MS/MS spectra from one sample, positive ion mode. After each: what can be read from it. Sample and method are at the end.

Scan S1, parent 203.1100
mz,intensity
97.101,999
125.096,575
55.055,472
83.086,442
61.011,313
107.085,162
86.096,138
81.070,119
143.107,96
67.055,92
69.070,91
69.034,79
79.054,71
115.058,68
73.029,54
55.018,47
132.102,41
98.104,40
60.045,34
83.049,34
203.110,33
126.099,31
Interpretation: Low-mass fragments fit 143.107 C8H15O2+, 125.096 C8H13O+, 97.101 C7H13+, 83.086 C6H11+, 81.070 C6H9+, 73.029 C3H5O2+, 69.070 C5H9+, 69.034 C4H5O+, 67.055 C5H7+, 55.055 C4H7+. Elutes at 3.2 min.

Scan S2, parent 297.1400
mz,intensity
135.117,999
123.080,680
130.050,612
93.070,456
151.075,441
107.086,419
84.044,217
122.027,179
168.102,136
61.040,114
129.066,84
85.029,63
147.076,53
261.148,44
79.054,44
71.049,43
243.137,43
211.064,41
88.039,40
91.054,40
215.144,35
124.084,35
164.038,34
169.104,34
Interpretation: Low-mass fragments fit 147.076 C5H11N2O3+, 130.050 C5H8NO3+, 129.066 C5H9N2O2+, 107.086 C8H11+, 93.070 C7H9+, 85.029 C4H5O2+, 84.044 C4H6NO+. Often a marker: 84.044 (glutamate or glutamine fragment); isomers are possible. Elutes at 3.2 min.

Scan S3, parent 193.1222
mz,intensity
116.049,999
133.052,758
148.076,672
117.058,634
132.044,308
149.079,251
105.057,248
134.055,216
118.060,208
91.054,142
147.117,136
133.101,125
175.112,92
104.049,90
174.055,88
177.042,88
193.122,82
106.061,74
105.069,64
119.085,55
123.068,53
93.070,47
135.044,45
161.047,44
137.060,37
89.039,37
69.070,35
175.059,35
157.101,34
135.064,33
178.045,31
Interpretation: Ion formula C12H17O2+; adduct and structure open. Much of the strong signal is not assigned to this ion. Elutes at 3.2 min.

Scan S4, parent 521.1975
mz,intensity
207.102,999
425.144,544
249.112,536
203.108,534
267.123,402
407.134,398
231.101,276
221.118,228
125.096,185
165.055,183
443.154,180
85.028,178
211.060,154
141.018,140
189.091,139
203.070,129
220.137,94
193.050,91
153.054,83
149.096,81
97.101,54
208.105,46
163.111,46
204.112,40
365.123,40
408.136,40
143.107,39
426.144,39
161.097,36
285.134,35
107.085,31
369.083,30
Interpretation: Low-mass fragments fit 149.096 C10H13O+, 125.096 C8H13O+, 97.101 C7H13+, 85.028 C4H5O2+. Elutes at 3.3 min.

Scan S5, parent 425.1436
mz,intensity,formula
149.133,999,C11H17+
180.102,472,
213.148,358,C12H21O3+
195.138,351,C12H19O2+
150.136,210,
177.127,190,C12H17O+
207.102,190,C12H15O3+
93.070,181,C7H9+
135.117,167,C10H15+
107.086,161,C8H11+
81.070,144,C6H9+
249.112,142,C14H17O4+ (C6H8O6 lost)
99.080,126,C6H11O+
133.101,119,C10H13+
231.158,119,
95.085,117,C7H11+
203.107,114,C13H15O2+
303.170,112,
231.101,107,C14H15O3+ (C6H10O7 lost)
85.029,106,C4H5O2+
167.143,106,C11H19O+
141.018,104,C6H5O4+
181.105,96,
189.091,92,C12H13O2+
121.101,91,C9H13+
113.097,78,C7H13O+
69.070,76,C5H9+
71.086,71,C5H11+
196.141,71,
79.055,70,C6H7+
159.117,69,C12H15+
124.076,67,
67.055,66,C5H7+
105.070,66,C8H9+
214.152,63,
171.138,59,C10H19O2+
Interpretation: Tentative composition C20H25O10+. Confidence 0.63. Elutes at 3.3 min.

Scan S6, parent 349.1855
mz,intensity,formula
137.133,999,C10H17+
81.070,855,C6H9+
155.143,704,C10H19O+ (C6H10O7 lost)
95.086,579,C7H11+
141.018,187,C6H5O4+
97.101,86,C7H13+
211.133,78,C12H19O3+ (C4H10O5 lost)
174.055,60,
138.136,54,
271.154,40,C14H23O5+ (C2H6O3 lost)
156.147,38,
67.055,37,
111.117,34,
Interpretation: C16H29O8+; most likely C16H28O8 as [M+H]+. No structure assigned. Confidence 0.86. Elutes at 3.3 min.

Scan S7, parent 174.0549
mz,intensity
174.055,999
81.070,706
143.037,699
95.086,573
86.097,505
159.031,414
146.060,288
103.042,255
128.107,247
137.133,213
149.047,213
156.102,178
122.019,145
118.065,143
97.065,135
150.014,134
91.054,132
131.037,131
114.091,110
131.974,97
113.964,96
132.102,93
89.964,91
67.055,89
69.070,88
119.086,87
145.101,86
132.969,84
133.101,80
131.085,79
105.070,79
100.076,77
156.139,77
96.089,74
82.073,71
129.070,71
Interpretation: Ion formula C10H8NO2+; adduct and structure open. Elutes at 3.3 min.

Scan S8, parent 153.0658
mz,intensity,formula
153.066,999,C7H9N2O2+ precursor
107.086,48,
93.070,45,
77.013,38,C4HN2+ (C3H8O2 lost)
110.060,38,C6H8NO+ (HNCO lost)
126.055,36,C6H8NO2+ (HCN lost)
136.039,30,C7H6NO2+ (NH3 lost)
135.117,27,
95.086,19,
79.054,18,C6H7+ (CH2N2O2 lost)
69.070,17,C5H9+ (C2N2O2 lost)
107.049,16,
109.101,15,
122.024,12,C6H4NO2+ (CH5N lost)
71.049,12,C4H7O+ (C3H2N2O lost)
108.044,12,C6H6NO+ (CH3NO lost)
81.070,12,C6H9+ (CN2O2 lost)
135.055,11,C7H7N2O+ (H2O lost)
125.071,11,C6H9N2O+ (CO lost)
86.018,11,
136.076,11,
97.065,11,C6H9O+ (CN2O lost)
56.965,10,
61.040,10,
108.081,10,
135.080,9,
89.023,9,
80.050,8,C5H6N+ (C2H3NO2 lost)
67.055,8,C5H7+ (C2H2N2O2 lost)
82.065,8,C5H8N+ (C2HNO2 lost)
107.016,8,
69.034,8,C4H5O+ (C3H4N2O lost)
57.034,7,C3H5O+ (C4H4N2O lost)
68.008,7,
92.050,7,C6H6N+ (CH3NO2 lost)
84.044,6,C4H6NO+ (C3H3NO lost)
Interpretation: Ion formula C7H9N2O2+; adduct and structure open. A better scan would help confirm this. Confidence 0.96. Elutes at 3.3 min.

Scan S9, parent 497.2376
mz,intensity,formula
285.184,999,C19H25O2+
303.195,263,C19H27O3+ (C6H10O7 lost)
267.174,113,C19H23O+
286.188,101,
141.018,85,C6H5O4+
227.143,75,C16H19O+
109.065,60,C7H9O+
249.164,59,C19H21+
107.049,51,C7H7O+
85.028,37,
105.070,37,
Interpretation: C25H37O10+; most likely C25H36O10 as [M+H]+. No structure assigned. Confidence 0.84. Elutes at 3.3 min.

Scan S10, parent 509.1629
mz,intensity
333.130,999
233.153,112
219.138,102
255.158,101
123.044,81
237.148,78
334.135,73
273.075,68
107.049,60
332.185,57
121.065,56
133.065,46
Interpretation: Neutral losses: C6H8O6 to 333.130. Low-mass fragments fit 123.044 C7H7O2+, 121.065 C8H9O+, 107.049 C7H7O+. Elutes at 3.3 min.

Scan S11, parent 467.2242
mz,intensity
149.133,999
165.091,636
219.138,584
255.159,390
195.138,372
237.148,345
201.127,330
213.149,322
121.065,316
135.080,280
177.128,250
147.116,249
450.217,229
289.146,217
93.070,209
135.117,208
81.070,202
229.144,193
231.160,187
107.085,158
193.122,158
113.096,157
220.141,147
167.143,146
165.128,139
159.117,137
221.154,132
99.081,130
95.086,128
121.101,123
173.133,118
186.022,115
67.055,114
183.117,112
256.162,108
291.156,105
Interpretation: Tentative formulas, best first: C19H35N2O11+ (92% of fragment height); C28H35O4S+ (96% of fragment height). Low-mass fragments fit 173.133 C13H17+, 165.128 C11H17O+, 159.117 C12H15+, 149.133 C11H17+, 147.116 C11H15+, 135.117 C10H15+, 135.080 C9H11O+, 121.101 C9H13+, 121.065 C8H9O+, 113.096 C7H13O+, 107.085 C8H11+, 99.081 C6H11O+, 95.086 C7H11+, 93.070 C7H9+, 81.070 C6H9+, 67.055 C5H7+. Elutes at 3.3 min.

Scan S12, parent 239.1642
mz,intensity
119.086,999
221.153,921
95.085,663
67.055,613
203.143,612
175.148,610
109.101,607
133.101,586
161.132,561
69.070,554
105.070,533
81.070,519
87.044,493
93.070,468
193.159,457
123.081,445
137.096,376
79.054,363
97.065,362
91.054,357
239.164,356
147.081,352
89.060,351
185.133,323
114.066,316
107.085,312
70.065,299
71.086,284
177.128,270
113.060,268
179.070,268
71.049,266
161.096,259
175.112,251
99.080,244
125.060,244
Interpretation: Neutral losses: H2O to 221.153, 2 H2O to 203.143, CH2O2 to 193.159, CH2O2 + H2O to 175.148. Low-mass fragments fit 161.132 C12H17+, 137.096 C9H13O+, 133.101 C10H13+, 125.060 C7H9O2+, 123.081 C8H11O+, 119.086 C9H11+, 113.060 C6H9O2+, 109.101 C8H13+, 107.085 C8H11+, 105.070 C8H9+, 99.080 C6H11O+, 97.065 C6H9O+, 95.085 C7H11+, 93.070 C7H9+, 91.054 C7H7+, 89.060 C4H9O2+, 87.044 C4H7O2+, 81.070 C6H9+, 79.054 C6H7+, 71.086 C5H11+, 71.049 C4H7O+, 69.070 C5H9+, 67.055 C5H7+. Often a marker: 91.054 (benzyl or tropylium), 89.060 (polyethylene glycol unit); isomers are possible. Elutes at 3.4 min.

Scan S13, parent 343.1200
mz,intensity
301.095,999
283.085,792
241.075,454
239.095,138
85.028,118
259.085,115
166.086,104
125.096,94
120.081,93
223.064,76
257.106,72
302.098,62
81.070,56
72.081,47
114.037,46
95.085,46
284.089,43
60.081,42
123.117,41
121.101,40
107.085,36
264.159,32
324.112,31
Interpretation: Low-mass fragments fit 125.096 C8H13O+, 120.081 C8H10N+, 85.028 C4H5O2+, 81.070 C6H9+. Elutes at 3.4 min.

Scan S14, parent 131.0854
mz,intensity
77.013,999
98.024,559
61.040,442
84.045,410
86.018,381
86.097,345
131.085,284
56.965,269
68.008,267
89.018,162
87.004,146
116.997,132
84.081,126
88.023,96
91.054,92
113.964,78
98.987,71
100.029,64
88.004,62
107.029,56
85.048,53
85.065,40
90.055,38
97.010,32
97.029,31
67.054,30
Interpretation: Low-mass fragments fit 91.054 C7H7+. Elutes at 3.4 min.

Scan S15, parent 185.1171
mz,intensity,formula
121.101,999,C9H13+ (CH2O2 + H2O lost)
126.091,958,
107.086,495,C8H11+ (C2H6O3 lost)
84.960,419,
93.070,394,C7H9+ (C3H8O3 lost)
79.054,293,C6H7+ (C4H10O3 lost)
125.107,235,
163.003,234,
131.086,229,C10H11+ (3 H2O lost)
149.096,228,C10H13O+ (2 H2O lost)
135.008,174,
67.055,136,C5H7+ (C5H10O3 lost)
143.118,125,
116.997,100,
102.970,96,
83.049,85,C5H7O+ (C5H10O2 lost)
98.060,85,
81.070,78,C6H9+ (C4H8O3 lost)
123.080,77,C8H11O+ (C2H6O2 lost)
109.065,74,C7H9O+ (C3H8O2 lost)
139.112,70,C9H15O+ (CH2O2 lost)
105.070,70,C8H9+ (C2H8O3 lost)
55.055,69,C4H7+ (C6H10O3 lost)
85.028,69,C4H5O2+ (C6H12O lost)
98.987,68,
100.076,63,
69.070,63,C5H9+ (C5H8O3 lost)
126.055,62,
170.048,60,
83.086,58,C6H11+ (C4H6O3 lost)
119.086,57,C9H11+ (CH6O3 lost)
144.992,55,
120.981,55,
167.107,54,C10H15O2+ (H2O lost)
95.085,52,C7H11+ (C3H6O3 lost)
91.054,45,C7H7+ (C3H10O3 lost)
Interpretation: Tentative composition C10H17O3+. Confidence 0.56. Elutes at 3.4 min.

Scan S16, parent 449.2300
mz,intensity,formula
85.028,999,C4H5O2+
449.232,659,C20H37N2O7S+ precursor
227.128,439,C12H19O4+
195.138,395,C12H19O2+
149.133,390,C11H17+
135.117,352,C10H15+
203.143,308,C14H19O+
221.154,295,C14H21O2+
61.040,268,
125.096,259,C8H13O+
177.127,236,C12H17O+
159.117,206,C12H15+
95.086,189,C7H11+
93.070,177,C7H9+
274.143,176,
133.101,174,C10H13+
203.070,167,C12H11O3+
81.070,163,C6H9+
219.138,152,C14H19O2+
273.112,151,C8H21N2O6S+ (C12H16O lost)
107.085,149,C8H11+
60.081,137,C3H10N+
175.148,124,C13H19+
147.117,121,C11H15+
145.101,120,C11H13+
121.101,115,C9H13+
109.101,111,C8H13+
119.086,110,C9H11+
204.105,108,C9H18NO2S+
161.132,105,C12H17+
105.070,92,C8H9+
141.018,91,C6H5O4+
135.080,89,C9H11O+
239.164,86,C14H23O3+
143.107,82,C8H15O2+
255.210,78,C19H27+ (CH10N2O7S lost)
Interpretation: Tentative composition C20H37N2O7S+. A better scan would help confirm this. Confidence 0.72. Elutes at 3.4 min.

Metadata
Organism or sample type: Homo sapiens
MS platform: Q Exactive
Preparation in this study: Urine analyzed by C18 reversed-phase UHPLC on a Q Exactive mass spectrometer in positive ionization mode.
Material: urine
Method: C18 RP-UHPLC positive mode, Q Exactive
Clinical group: type 1 diabetes
Study: SEED Grants - - Urine
